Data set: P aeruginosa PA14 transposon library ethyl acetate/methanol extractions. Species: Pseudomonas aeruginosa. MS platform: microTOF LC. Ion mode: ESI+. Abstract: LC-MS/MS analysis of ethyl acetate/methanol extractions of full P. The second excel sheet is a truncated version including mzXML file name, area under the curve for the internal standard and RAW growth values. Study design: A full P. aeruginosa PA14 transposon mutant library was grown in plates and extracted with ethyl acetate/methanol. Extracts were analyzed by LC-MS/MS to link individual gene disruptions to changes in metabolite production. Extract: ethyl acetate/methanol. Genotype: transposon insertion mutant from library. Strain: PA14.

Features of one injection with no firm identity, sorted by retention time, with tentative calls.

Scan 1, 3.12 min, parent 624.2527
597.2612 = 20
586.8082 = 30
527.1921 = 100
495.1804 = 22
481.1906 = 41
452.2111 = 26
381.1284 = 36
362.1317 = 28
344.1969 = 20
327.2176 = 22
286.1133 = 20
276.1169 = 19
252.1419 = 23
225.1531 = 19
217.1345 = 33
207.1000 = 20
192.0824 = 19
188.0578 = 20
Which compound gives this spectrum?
Likely formula C29H39N5O7S ([M+Na]+, ion C29H39N5NaO7S+). This ion alone may not settle the call. Confidence 0.86.

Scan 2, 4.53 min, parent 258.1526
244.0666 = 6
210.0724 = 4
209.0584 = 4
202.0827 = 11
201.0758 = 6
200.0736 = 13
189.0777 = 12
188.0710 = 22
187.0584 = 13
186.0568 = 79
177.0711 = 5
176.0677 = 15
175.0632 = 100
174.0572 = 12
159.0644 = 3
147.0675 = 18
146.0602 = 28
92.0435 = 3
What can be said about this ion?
Likely calcium adduct ion: CaC13H25NNa+. Confidence 0.64.

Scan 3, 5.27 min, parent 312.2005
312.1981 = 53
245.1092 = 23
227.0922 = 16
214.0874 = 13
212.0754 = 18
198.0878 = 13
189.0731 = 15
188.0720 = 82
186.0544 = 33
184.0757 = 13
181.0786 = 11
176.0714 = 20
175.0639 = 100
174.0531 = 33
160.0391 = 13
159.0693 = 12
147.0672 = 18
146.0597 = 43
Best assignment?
Likely calcium adduct ion: CaC16H34NS+. Confidence 0.58.

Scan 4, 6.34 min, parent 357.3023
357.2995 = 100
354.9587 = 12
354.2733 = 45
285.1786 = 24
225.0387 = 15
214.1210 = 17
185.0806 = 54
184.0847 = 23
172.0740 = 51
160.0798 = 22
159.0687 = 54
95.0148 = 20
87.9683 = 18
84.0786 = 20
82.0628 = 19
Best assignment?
Ion formula probably C24H38NO+. The selected precursor is its M+1 isotope peak.

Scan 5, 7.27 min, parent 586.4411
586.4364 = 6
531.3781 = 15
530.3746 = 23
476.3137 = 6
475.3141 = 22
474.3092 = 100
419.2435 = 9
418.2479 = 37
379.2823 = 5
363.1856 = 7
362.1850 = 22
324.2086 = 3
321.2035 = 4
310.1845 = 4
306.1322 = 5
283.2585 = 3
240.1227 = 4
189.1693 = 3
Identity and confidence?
Likely formula C36H60NO3P ([M+H]+, ion C36H61NO3P+). This scan alone may not settle the call. Confidence 0.77.
Ranked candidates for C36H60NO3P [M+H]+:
0.09 CCCCN(CCCC)P(=O)(Oc1ccc(C(C)(C)C)cc1C(C)(C)C)Oc1ccc(C(C)(C)C)cc1C(C)(C)C (in silico)
0.03 CC(C)(C)c1cc(C(C)(C)C)c(OP(N)(=O)Oc2c(C(C)(C)C)cc(C(C)(C)C)cc2C(C)(C)C)c(C(C)(C)C)c1 (in silico)
0.88 none of these
Peak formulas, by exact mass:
362.1850: C20H29NO3P+
418.2479: C24H37NO3P+
474.3092: C28H45NO3P+
530.3746: C32H53NO3P+
586.4364: precursor
